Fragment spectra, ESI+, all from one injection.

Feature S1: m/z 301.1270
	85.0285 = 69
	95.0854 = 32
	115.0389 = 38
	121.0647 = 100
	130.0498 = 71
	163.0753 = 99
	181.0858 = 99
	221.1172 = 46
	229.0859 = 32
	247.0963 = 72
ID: Reads as calcium adduct ion (CaC8H25N2O7+). (p = 0.52). It comes off at 2.6 min.

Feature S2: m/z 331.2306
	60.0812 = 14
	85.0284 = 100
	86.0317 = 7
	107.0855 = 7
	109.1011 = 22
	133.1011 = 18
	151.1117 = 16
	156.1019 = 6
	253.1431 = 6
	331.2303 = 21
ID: Probably CAR 10:1;O, C17H31NO5, as [M+H]+. What was isolated is the M+1 isotope of that ion. (p = 0.74). It comes off at 2.8 min.

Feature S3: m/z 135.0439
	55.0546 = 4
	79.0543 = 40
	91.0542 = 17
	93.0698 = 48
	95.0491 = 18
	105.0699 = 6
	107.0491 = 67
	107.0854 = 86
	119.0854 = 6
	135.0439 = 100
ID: Ion formula C8H7O2+; adduct and structure open. (p = 1.00). It comes off at 2.9 min.
Peak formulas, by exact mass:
- 135.0439: precursor
- 107.0491: C7H7O+ loss of CO
- 91.0542: C7H7+ loss of CO2
- 79.0543: C6H7+ loss of C2O2

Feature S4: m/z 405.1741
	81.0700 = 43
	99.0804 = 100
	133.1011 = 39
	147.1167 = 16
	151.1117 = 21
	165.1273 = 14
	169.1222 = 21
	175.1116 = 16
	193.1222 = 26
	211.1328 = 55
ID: Best ion formula, uncertain: C18H29O10+. (p = 0.67). It comes off at 2.9 min.
Peak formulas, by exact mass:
- 211.1328: C12H19O3+
- 193.1222: C12H17O2+
- 175.1116: C12H15O+
- 169.1222: C10H17O2+
- 165.1273: C11H17O+
- 151.1117: C10H15O+
- 147.1167: C11H15+
- 133.1011: C10H13+
- 99.0804: C6H11O+
- 81.0700: C6H9+

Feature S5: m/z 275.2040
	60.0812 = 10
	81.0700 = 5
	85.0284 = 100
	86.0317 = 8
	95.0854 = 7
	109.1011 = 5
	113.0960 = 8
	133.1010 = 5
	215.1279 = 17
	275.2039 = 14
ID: Small ions: 113.0960 C7H13O+, 60.0812 C3H10N+. Candidate ion formulas, none certain: C15H31O2S+ (score 0.09, explains 67%). It comes off at 3.0 min.

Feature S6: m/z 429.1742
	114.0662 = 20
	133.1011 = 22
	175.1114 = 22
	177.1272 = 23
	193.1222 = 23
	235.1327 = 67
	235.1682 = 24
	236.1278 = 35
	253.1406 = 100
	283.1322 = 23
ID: Best ion formula, uncertain: C18H30NaO10+. A better scan would help confirm this. (p = 0.65). It comes off at 3.1 min.
Peak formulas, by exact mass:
- 253.1406: C12H22NaO4+
- 235.1682: C15H23O2+
- 235.1327: C14H19O3+
- 193.1222: C12H17O2+
- 177.1272: C12H17O+
- 175.1114: C12H15O+
- 133.1011: C10H13+

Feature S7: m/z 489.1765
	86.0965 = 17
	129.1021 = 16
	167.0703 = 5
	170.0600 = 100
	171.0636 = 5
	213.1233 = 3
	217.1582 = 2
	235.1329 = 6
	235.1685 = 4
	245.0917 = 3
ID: Best ion formula, uncertain: C26H25N4O6+. A better scan would help confirm this. (p = 0.78). It comes off at 3.2 min.
Peak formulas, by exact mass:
- 235.1329: C14H19O3+
- 170.0600: C11H8NO+
- 167.0703: C9H11O3+
- 129.1021: C6H13N2O+
- 86.0965: C5H12N+

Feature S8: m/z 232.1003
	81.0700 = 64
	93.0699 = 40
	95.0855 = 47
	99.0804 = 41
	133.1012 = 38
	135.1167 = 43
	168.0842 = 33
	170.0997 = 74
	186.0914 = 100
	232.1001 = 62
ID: Mass differences fit CH2O2 + H2O to 168.0842. Small ions: 135.1167 C10H15+, 99.0804 C6H11O+, 95.0855 C7H11+, 93.0699 C7H9+, 81.0700 C6H9+. It comes off at 3.2 min.

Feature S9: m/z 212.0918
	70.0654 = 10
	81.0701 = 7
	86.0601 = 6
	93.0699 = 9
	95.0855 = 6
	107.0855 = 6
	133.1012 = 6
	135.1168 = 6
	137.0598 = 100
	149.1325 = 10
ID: Ion C10H14NO4+, likely [M+H]+ of C10H13NO4; structure open. (p = 0.83). It comes off at 3.3 min.
Peak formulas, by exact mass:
- 137.0598: C8H9O2+ loss of C2H5NO2
- 107.0855: C8H11+
- 95.0855: C7H11+
- 93.0699: C7H9+
- 86.0601: C4H8NO+
- 81.0701: C6H9+
- 70.0654: C4H8N+
Chance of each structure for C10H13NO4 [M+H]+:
- 2-[(4-hydroxy-3-methoxyphenyl)methylamino]acetic acid, COc1cc(CNCC(=O)O)ccc1O 13%
- none of these 87%

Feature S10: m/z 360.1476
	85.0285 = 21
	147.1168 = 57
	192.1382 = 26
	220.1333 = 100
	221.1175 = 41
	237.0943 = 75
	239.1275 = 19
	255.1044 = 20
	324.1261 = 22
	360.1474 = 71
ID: Ion C16H26NO6S+, likely [M+H]+ of C16H25NO6S; structure open. (p = 0.80). It comes off at 3.3 min.
Peak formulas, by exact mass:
- 360.1474: precursor
- 324.1261: C16H22NO4S+ loss of 2 H2O
- 255.1044: C13H19O3S+
- 239.1275: C13H19O4+
- 237.0943: C13H17O2S+
- 221.1175: C13H17O3+
- 220.1333: C13H18NO2+
- 192.1382: C12H18NO+
- 147.1168: C11H15+
- 85.0285: C4H5O2+

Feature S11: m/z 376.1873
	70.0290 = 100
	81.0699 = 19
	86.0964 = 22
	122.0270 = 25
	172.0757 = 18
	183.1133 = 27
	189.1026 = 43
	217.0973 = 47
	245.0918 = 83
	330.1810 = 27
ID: Ion formula C19H26N3O5+; adduct and structure open. A better scan would help confirm this. (p = 0.91). It comes off at 3.4 min.
Peak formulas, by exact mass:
- 330.1810: C18H24N3O3+ loss of CH2O2
- 245.0918: C13H13N2O3+
- 217.0973: C12H13N2O2+
- 189.1026: C11H13N2O+
- 183.1133: C9H15N2O2+
- 172.0757: C11H10NO+
- 86.0964: C5H12N+
- 81.0699: C6H9+
- 70.0290: C3H4NO+

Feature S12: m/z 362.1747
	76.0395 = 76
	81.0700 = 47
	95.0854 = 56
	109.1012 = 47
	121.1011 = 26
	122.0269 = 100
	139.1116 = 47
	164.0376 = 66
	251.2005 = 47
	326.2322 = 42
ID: Small ions: 139.1116 C9H15O+, 121.1011 C9H13+, 109.1012 C8H13+, 95.0854 C7H11+, 81.0700 C6H9+, 76.0395 C2H6NO2+. It comes off at 3.4 min.

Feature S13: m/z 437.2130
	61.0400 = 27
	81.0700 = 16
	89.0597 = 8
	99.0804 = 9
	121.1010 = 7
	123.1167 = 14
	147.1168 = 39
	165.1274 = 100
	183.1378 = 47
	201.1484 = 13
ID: Best ion formula, uncertain: C18H33N2O10+. Another ion of the same compound would help confirm this. (p = 0.89). It comes off at 3.4 min.
Peak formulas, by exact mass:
- 201.1484: C11H21O3+
- 183.1378: C11H19O2+
- 165.1274: C11H17O+
- 147.1168: C11H15+
- 123.1167: C9H15+
- 121.1010: C9H13+
- 99.0804: C6H11O+
- 89.0597: C4H9O2+
- 81.0700: C6H9+

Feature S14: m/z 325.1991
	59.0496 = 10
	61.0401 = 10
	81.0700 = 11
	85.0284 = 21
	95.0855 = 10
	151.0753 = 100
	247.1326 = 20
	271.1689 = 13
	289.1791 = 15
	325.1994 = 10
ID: Best ion formula, uncertain: C18H29O5+. A better scan would help confirm this. (p = 0.63). It comes off at 3.5 min.
Peak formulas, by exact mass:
- 325.1994: precursor
- 289.1791: C18H25O3+ loss of 2 H2O
- 271.1689: C18H23O2+ loss of 3 H2O
- 247.1326: C15H19O3+ loss of C3H10O2
- 151.0753: C9H11O2+
- 95.0855: C7H11+
- 85.0284: C4H5O2+
- 81.0700: C6H9+
- 59.0496: C3H7O+

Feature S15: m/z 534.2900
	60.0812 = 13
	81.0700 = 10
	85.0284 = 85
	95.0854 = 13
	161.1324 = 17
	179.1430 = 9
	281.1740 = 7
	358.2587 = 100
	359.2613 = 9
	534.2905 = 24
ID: Ion C25H44NO11+, likely [M+H]+ of C25H43NO11; structure open. Class: Fatty Acyls. (p = 0.88). It comes off at 3.6 min.
Peak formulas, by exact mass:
- 534.2905: precursor
- 358.2587: C19H36NO5+
- 281.1740: C16H25O4+
- 179.1430: C12H19O+
- 161.1324: C12H17+
- 95.0854: C7H11+
- 85.0284: C4H5O2+
- 81.0700: C6H9+
- 60.0812: C3H10N+

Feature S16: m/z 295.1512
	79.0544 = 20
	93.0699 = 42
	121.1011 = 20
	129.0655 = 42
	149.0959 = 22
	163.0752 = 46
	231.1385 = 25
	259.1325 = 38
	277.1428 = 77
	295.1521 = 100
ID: Small ions: 129.0655 C5H9N2O2+, 121.1011 C9H13+, 93.0699 C7H9+, 79.0544 C6H7+. It comes off at 3.6 min.

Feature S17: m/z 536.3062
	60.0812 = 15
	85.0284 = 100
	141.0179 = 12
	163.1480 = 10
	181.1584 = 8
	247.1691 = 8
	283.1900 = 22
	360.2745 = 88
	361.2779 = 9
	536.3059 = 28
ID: Ion C25H46NO11+, likely [M+H]+ of C25H45NO11; structure open. Class: Fatty Acyls. (p = 0.78). It comes off at 3.7 min.
Peak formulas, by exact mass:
- 536.3059: precursor
- 360.2745: C19H38NO5+
- 283.1900: C16H27O4+
- 247.1691: C16H23O2+
- 181.1584: C12H21O+
- 163.1480: C12H19+
- 141.0179: C6H5O4+
- 85.0284: C4H5O2+
- 60.0812: C3H10N+

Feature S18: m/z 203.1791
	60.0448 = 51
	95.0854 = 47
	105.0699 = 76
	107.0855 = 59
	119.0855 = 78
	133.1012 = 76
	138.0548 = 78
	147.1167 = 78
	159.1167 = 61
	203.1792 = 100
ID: Mass differences fit C4H8 to 147.1167. Small ions: 159.1167 C12H15+, 147.1167 C11H15+, 133.1012 C10H13+, 119.0855 C9H11+, 107.0855 C8H11+, 105.0699 C8H9+, 95.0854 C7H11+. It comes off at 3.7 min.

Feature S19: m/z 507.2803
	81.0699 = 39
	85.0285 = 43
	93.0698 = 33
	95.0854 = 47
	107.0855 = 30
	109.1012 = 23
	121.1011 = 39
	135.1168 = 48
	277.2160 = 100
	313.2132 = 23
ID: Ion C24H43O11+, likely [M+H]+ of C24H42O11; structure open. (p = 0.80). It comes off at 3.8 min.
Peak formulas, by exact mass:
- 277.2160: C18H29O2+
- 135.1168: C10H15+
- 121.1011: C9H13+
- 109.1012: C8H13+
- 107.0855: C8H11+
- 95.0854: C7H11+
- 93.0698: C7H9+
- 85.0285: C4H5O2+
- 81.0699: C6H9+

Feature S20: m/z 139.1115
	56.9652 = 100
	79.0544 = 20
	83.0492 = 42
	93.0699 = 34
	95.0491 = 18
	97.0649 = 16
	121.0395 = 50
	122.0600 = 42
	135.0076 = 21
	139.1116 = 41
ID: Best ion formula, uncertain: C9H15O+. Possibly formed in the source. Much of the strong signal is not assigned to this ion. It comes off at 3.8 min.

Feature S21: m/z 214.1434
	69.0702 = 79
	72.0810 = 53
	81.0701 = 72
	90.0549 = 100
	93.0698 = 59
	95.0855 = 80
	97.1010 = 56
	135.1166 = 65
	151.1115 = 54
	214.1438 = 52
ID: Ion C11H20NO3+, likely [M+H]+ of C11H19NO3; structure open. Class: Carboxylic acids and derivatives. (p = 0.80). It comes off at 3.8 min.
Peak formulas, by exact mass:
- 214.1438: precursor
- 151.1115: C10H15O+ loss of CH5NO2
- 135.1166: C10H15+ loss of CH5NO3
- 97.1010: C7H13+
- 95.0855: C7H11+
- 93.0698: C7H9+
- 90.0549: C3H8NO2+
- 81.0701: C6H9+
- 72.0810: C4H10N+
- 69.0702: C5H9+

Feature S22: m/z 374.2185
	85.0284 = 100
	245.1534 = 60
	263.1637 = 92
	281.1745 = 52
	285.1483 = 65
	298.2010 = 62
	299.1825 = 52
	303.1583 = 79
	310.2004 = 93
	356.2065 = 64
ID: Best ion formula, uncertain: C18H32NO7+. A better scan would help confirm this. (p = 0.88). It comes off at 3.8 min.
Peak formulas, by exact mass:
- 356.2065: C18H30NO6+ loss of H2O
- 310.2004: C17H28NO4+ loss of CH2O2 + H2O
- 303.1583: C18H23O4+ loss of H9NO3
- 298.2010: C16H28NO4+ loss of C2H4O3
- 285.1483: C18H21O3+ loss of H11NO4
- 281.1745: C16H25O4+ loss of C2H7NO3
- 263.1637: C16H23O3+
- 245.1534: C16H21O2+
- 85.0284: C4H5O2+

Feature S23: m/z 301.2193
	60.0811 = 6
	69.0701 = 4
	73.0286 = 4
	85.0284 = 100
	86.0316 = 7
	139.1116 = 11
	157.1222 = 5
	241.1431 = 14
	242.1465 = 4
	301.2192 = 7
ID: Small ions: 139.1116 C9H15O+, 85.0284 C4H5O2+, 60.0811 C3H10N+. Often a marker: 85.0284 (the acylcarnitine marker); isomers are possible. Candidate ion formulas, none certain: C17H33O2S+ (score 0.14, explains 61%). It comes off at 3.9 min.

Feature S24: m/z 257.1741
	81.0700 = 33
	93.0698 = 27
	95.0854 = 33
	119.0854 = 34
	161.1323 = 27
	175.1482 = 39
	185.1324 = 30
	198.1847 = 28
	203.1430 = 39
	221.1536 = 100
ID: Ion C14H25O4+, likely [M+H]+ of C14H24O4; structure open. Class: Fatty Acyls. (p = 0.92). It comes off at 3.9 min.
Peak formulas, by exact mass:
- 221.1536: C14H21O2+ loss of 2 H2O
- 203.1430: C14H19O+ loss of 3 H2O
- 185.1324: C14H17+ loss of H8O4
- 175.1482: C13H19+ loss of CH6O4
- 161.1323: C12H17+ loss of C2H8O4
- 119.0854: C9H11+
- 95.0854: C7H11+
- 93.0698: C7H9+
- 81.0700: C6H9+

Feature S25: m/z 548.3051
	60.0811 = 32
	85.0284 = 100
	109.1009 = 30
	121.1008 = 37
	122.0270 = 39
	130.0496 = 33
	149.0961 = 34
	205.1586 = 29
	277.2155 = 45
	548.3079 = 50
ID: Ion formula C26H46NO11+; adduct and structure open. A better scan would help confirm this. (p = 0.94). It comes off at 3.9 min.
Peak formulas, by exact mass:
- 548.3079: precursor
- 277.2155: C18H29O2+
- 205.1586: C14H21O+
- 149.0961: C10H13O+
- 121.1008: C9H13+
- 109.1009: C8H13+
- 85.0284: C4H5O2+

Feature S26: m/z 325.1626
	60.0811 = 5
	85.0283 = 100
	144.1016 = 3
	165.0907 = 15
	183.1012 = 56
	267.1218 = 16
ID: Best ion formula, uncertain: C15H26NaO6+. Another ion of the same compound would help confirm this. (p = 0.53). It comes off at 3.9 min.
Peak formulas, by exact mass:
- 183.1012: C10H15O3+
- 165.0907: C10H13O2+
- 85.0283: C4H5O2+

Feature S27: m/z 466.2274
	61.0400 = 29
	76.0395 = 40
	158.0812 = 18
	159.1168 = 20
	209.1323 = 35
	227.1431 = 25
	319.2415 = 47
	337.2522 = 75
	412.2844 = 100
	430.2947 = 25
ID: Ion formula C20H36NO11+; adduct and structure open. Another ion of the same compound would help confirm this. (p = 0.94). It comes off at 4.0 min.
Peak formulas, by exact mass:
- 227.1431: C16H19O+
- 209.1323: C16H17+
- 159.1168: C12H15+
- 158.0812: C7H12NO3+
- 76.0395: C2H6NO2+

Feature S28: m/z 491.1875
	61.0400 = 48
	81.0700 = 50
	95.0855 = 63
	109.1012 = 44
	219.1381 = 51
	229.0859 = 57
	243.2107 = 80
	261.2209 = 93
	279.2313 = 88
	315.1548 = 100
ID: Ion C23H32NaO10+, likely [M+Na]+ of C23H32O10; structure open. Another ion of the same compound would help confirm this. (p = 0.89). It comes off at 4.1 min.
Peak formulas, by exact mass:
- 261.2209: C18H29O+
- 243.2107: C18H27+
- 229.0859: C14H13O3+
- 219.1381: C14H19O2+
- 109.1012: C8H13+
- 95.0855: C7H11+
- 81.0700: C6H9+

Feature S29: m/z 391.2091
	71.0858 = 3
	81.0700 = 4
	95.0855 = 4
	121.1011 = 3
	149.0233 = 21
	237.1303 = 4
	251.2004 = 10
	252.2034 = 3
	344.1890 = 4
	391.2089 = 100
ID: Best ion formula, uncertain: C20H32NaO6+. (p = 0.83). It comes off at 4.1 min.
Peak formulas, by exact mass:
- 391.2089: precursor
- 251.2004: C16H27O2+
- 149.0233: C8H5O3+
- 121.1011: C9H13+
- 95.0855: C7H11+
- 81.0700: C6H9+
- 71.0858: C5H11+

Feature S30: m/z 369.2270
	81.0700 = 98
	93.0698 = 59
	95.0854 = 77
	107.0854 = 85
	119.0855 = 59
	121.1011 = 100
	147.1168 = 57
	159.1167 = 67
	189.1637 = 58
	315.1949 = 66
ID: Ion C20H33O6+, likely [M+H]+ of C20H32O6; structure open. Class: Prenol lipids. (p = 0.78). It comes off at 4.1 min.
Peak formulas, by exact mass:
- 315.1949: C20H27O3+ loss of 3 H2O
- 189.1637: C14H21+
- 159.1167: C12H15+
- 147.1168: C11H15+
- 121.1011: C9H13+
- 119.0855: C9H11+
- 107.0854: C8H11+
- 95.0854: C7H11+
- 93.0698: C7H9+
- 81.0700: C6H9+

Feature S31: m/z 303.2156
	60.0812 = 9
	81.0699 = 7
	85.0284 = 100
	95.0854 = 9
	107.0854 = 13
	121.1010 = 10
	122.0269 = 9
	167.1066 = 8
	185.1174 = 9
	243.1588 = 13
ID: Small ions: 121.1010 C9H13+, 107.0854 C8H11+, 95.0854 C7H11+, 85.0284 C4H5O2+, 81.0699 C6H9+, 60.0812 C3H10N+. Often a marker: 85.0284 (the acylcarnitine marker); isomers are possible. Candidate ion formulas, none certain: C16H31O5+ (score 0.37, explains 78%). It comes off at 4.3 min.

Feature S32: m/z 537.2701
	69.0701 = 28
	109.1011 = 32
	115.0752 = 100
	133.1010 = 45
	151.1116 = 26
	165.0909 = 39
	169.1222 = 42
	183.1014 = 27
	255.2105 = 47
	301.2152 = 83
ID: Small ions: 169.1222 C10H17O2+, 151.1116 C10H15O+, 133.1010 C10H13+, 115.0752 C6H11O2+, 109.1011 C8H13+, 69.0701 C5H9+. Candidate ion formulas, none certain: C28H41O10+ (score 0.45, explains 97%). It comes off at 4.4 min.

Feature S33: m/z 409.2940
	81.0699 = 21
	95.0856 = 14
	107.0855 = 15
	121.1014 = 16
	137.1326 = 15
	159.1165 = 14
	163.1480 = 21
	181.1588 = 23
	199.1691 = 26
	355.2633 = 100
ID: Tentatively Muricholic acid, CC(CCC(=O)O)C1CCC2C3C(O)C(O)C4CC(O)CCC4(C)C3CCC12C or a related isomer (C24H40O5, [M+H]+). Class: Steroids and steroid derivatives. (p = 0.56). It comes off at 4.4 min.
Peak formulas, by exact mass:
- 355.2633: C24H35O2+ loss of 3 H2O
- 199.1691: C12H23O2+
- 181.1588: C12H21O+
- 163.1480: C12H19+
- 159.1165: C12H15+
- 137.1326: C10H17+
- 121.1014: C9H13+
- 107.0855: C8H11+
- 95.0856: C7H11+
- 81.0699: C6H9+

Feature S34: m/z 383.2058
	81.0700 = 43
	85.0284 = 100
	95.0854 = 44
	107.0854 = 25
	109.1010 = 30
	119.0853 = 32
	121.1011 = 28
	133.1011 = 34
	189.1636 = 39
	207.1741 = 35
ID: Best ion formula, uncertain: C20H31O7+. (p = 0.78). It comes off at 4.4 min.
Peak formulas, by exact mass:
- 207.1741: C14H23O+
- 189.1636: C14H21+
- 133.1011: C10H13+
- 121.1011: C9H13+
- 119.0853: C9H11+
- 109.1010: C8H13+
- 107.0854: C8H11+
- 95.0854: C7H11+
- 85.0284: C4H5O2+
- 81.0700: C6H9+

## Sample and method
Sample origin: Homo sapiens
MS platform: Q Exactive
Clinical group: no diabetes, overweight
Material: urine
Method: C18 RP-UHPLC, positive mode, Q Exactive
Project: IIN - Seed Urine Data
